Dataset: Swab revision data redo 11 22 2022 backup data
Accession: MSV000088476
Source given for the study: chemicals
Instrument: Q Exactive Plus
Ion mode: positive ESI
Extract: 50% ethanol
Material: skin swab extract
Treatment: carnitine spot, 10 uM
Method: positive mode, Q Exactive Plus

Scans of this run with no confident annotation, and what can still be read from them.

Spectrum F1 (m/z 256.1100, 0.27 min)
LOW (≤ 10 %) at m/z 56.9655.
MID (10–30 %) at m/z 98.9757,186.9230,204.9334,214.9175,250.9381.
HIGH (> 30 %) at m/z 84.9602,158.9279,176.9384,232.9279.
Reads as inorganic or metal-containing ion. Estimated probability 0.80.

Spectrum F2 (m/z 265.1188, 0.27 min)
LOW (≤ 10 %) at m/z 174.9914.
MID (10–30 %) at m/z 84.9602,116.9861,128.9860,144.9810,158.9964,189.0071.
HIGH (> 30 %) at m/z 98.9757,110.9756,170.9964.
Reads as calcium adduct ion (CaC7H21N4O4+). Estimated probability 0.87.

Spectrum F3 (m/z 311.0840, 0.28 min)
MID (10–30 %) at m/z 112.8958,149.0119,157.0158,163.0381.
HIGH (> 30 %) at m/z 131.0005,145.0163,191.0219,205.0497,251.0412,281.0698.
Reads as metal adduct ion. Estimated probability 0.57.

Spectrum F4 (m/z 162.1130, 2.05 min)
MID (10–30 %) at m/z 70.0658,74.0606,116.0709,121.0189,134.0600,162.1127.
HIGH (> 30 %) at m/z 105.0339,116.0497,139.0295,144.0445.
Tentative composition C7H16NO3+.

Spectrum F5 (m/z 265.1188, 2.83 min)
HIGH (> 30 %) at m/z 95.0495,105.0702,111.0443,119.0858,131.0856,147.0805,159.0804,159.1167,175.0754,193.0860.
[M+H]+ of C13H16N2O4, probably Phenylacetylglutamine, NC(=O)CCC(NC(=O)Cc1ccccc1)C(=O)O. A better scan would help confirm this. Estimated probability 0.72.
Candidates for C13H16N2O4 [M+H]+, with the chance of each: Phenylacetylglutamine, NC(=O)CCC(NC(=O)Cc1ccccc1)C(=O)O (0.72) | none of these (0.28)
Peaks: 193.0860 C11H13O3+ (loss of C2H4N2O) | 175.0754 C11H11O2+ (loss of C2H6N2O2) | 159.1167 C12H15+ | 159.0804 C11H11O+ | 147.0805 C10H11O+ | 131.0856 C10H11+ | 119.0858 C9H11+ | 111.0443 C6H7O2+ | 105.0702 C8H9+ | 95.0495 C6H7O+

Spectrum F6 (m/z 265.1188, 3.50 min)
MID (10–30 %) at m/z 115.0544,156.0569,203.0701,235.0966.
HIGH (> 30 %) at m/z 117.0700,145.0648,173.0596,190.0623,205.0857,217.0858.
Likely formula C13H16N2O4 ([M+H]+, ion C13H17N2O4+). Estimated probability 0.76.
Peaks: 205.0857 C12H13O3+ (loss of CH4N2O) | 203.0701 C12H11O3+ (loss of CH6N2O) | 190.0623 C11H10O3+• | 173.0596 C11H9O2+ (loss of C2H8N2O2) | 156.0569 C11H8O+• | 145.0648 C10H9O+ | 117.0700 C9H9+ | 115.0544 C9H7+

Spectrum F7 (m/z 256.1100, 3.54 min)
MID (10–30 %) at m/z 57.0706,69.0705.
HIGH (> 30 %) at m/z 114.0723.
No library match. Formula: undetermined. Low-mass fragments fit 69.0705 C5H9+, 57.0706 C4H9+.

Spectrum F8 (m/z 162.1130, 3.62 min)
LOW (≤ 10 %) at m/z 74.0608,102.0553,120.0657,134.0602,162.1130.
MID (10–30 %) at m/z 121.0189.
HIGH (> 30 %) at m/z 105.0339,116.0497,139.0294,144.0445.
Tentative composition C7H16NO3+. The call may need more than this one scan.

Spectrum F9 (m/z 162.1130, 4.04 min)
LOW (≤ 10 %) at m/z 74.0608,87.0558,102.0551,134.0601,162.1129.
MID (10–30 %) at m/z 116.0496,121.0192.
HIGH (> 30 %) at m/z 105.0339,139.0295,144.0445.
Tentative composition C7H16NO3+. The call may need more than this one scan.

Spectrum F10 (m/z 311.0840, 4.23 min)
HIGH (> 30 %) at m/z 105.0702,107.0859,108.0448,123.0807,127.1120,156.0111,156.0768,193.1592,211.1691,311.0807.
Likely Sulfadimethoxine, COc1cc(NS(=O)(=O)c2ccc(N)cc2)nc(OC)n1 or a close isomer (C12H14N4O4S, [M+H]+). A better scan would help confirm this. Estimated probability 0.76.
Candidates for C12H14N4O4S [M+H]+, with the chance of each: Sulfadimethoxine, COc1cc(NS(=O)(=O)c2ccc(N)cc2)nc(OC)n1 (0.31) | Sulfadoxine, COc1ncnc(NS(=O)(=O)c2ccc(N)cc2)c1OC (0.06) | sulphamoprine, COc1cc(OC)nc(NS(=O)(=O)c2ccc(N)cc2)n1 (0.05) | none of these (0.58)
Peaks: 311.0807 C12H15N4O4S+ precursor | 156.0768 C6H10N3O2+ | 156.0111 C6H6NO2S+ | 123.0807 C8H11O+ | 108.0448 C6H6NO+ | 107.0859 C8H11+ | 105.0702 C8H9+

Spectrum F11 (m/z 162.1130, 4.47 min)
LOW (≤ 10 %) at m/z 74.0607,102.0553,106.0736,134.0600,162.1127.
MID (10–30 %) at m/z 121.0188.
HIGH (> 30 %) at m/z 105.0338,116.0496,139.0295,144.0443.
Tentative composition C7H16NO3+. The call may need more than this one scan.

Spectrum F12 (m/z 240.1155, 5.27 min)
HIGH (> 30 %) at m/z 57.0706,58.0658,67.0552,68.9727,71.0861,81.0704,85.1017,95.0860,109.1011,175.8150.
Tentative composition C13H19ClNO+. A better scan would help confirm this. Estimated probability 0.77.
Peaks: 109.1011 C8H13+ | 95.0860 C7H11+ | 85.1017 C6H13+ | 81.0704 C6H9+ | 71.0861 C5H11+ | 67.0552 C5H7+ | 58.0658 C3H8N+ | 57.0706 C4H9+

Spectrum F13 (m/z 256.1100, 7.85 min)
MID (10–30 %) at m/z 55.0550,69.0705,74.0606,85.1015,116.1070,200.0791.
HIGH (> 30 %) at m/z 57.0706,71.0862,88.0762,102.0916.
Likely formula C13H18ClNO2 ([M+H]+, ion C13H19ClNO2+). A better scan would help confirm this. Estimated probability 0.74.
Peaks: 116.1070 C6H14NO+ | 102.0916 C5H12NO+ | 88.0762 C4H10NO+ | 85.1015 C6H13+ | 74.0606 C3H8NO+ | 71.0862 C5H11+ | 69.0705 C5H9+ | 57.0706 C4H9+ | 55.0550 C4H7+

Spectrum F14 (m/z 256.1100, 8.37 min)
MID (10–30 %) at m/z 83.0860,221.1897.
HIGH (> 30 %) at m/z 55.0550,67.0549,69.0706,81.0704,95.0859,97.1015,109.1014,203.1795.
Tentative composition C13H19ClNO2+. A better scan would help confirm this. Estimated probability 0.69.
Peaks: 109.1014 C8H13+ | 97.1015 C7H13+ | 95.0859 C7H11+ | 83.0860 C6H11+ | 81.0704 C6H9+ | 69.0706 C5H9+ | 67.0549 C5H7+ | 55.0550 C4H7+

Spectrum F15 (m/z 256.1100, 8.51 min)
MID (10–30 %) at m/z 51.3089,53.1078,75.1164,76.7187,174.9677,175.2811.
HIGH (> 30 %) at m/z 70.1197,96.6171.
Tentative composition C13H19ClNO2+. A better scan would help confirm this.

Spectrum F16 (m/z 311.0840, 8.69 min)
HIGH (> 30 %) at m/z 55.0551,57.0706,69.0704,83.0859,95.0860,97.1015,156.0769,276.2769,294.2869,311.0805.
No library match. Formula: undetermined. Low-mass fragments fit 97.1015 C7H13+, 95.0860 C7H11+, 83.0859 C6H11+, 69.0704 C5H9+, 57.0706 C4H9+, 55.0551 C4H7+.

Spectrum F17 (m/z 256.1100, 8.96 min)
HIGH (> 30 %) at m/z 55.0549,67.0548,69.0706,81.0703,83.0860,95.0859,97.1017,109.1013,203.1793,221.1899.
Tentative composition C13H19ClNO2+. A better scan would help confirm this. Estimated probability 0.69.
Peaks: 109.1013 C8H13+ | 97.1017 C7H13+ | 95.0859 C7H11+ | 83.0860 C6H11+ | 81.0703 C6H9+ | 69.0706 C5H9+ | 67.0548 C5H7+ | 55.0549 C4H7+

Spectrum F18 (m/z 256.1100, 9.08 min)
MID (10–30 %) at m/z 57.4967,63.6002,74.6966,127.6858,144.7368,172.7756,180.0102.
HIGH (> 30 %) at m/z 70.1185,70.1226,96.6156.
Tentative composition C13H19ClNO2+. A better scan would help confirm this.

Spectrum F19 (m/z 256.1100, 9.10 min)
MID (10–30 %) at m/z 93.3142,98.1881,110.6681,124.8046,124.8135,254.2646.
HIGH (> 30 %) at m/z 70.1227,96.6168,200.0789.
Tentative composition C13H19ClNO2+. A better scan would help confirm this.

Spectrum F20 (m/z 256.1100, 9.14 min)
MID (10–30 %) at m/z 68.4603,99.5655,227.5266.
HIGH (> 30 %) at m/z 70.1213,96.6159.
Tentative composition C13H19ClNO2+. A better scan would help confirm this.

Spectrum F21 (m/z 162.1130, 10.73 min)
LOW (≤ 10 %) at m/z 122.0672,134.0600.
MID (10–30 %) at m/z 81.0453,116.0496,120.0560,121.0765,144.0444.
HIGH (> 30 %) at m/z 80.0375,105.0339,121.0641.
Tentative composition C7H16NO3+. A better scan would help confirm this.

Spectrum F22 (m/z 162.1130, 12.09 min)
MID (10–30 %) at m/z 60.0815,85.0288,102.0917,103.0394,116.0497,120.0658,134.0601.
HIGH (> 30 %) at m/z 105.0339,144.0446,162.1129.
Tentative composition C7H16NO3+.

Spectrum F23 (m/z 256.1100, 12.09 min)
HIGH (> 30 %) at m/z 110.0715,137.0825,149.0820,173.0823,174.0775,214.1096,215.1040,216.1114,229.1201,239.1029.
Reads as magnesium adduct ion (MgC18H16+). Estimated probability 0.51.

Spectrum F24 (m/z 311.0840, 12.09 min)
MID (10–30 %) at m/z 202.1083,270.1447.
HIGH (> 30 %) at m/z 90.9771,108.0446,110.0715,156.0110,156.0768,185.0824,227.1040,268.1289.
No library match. Formula: undetermined.
